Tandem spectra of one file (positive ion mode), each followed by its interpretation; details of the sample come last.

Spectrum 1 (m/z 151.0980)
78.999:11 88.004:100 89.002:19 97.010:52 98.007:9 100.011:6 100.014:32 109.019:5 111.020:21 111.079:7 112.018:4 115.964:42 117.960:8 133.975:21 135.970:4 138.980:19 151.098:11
Composition C7H11N4+; not identified further. This scan alone may not settle the call. Some main peaks are unassigned, so the spectrum may be mixed. Retention 498 s.

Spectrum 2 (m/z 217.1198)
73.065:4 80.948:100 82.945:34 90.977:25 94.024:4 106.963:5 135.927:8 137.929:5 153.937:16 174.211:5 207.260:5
Composition C10H13N6+; not identified further. This scan alone may not settle the call. Some main peaks are unassigned, so the spectrum may be mixed. Retention 498 s.

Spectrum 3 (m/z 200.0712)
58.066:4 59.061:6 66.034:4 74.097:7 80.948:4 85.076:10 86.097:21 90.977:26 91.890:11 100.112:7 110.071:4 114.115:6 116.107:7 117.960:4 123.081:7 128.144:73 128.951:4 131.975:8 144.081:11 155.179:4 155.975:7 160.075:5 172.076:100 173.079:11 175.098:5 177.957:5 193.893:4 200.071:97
Losses from the precursor: CO to 172.076. Low-mass fragments fit 144.081 C10H10N+, 123.081 C8H11O+, 85.076 C4H9N2+, 59.061 C2H7N2+. Retention 497 s.

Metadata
Organism or sample type: Mus musculus
Instrument: Q Exactive
Sample: material: feces
Study: Mono-Colonized GF Reporter Mice
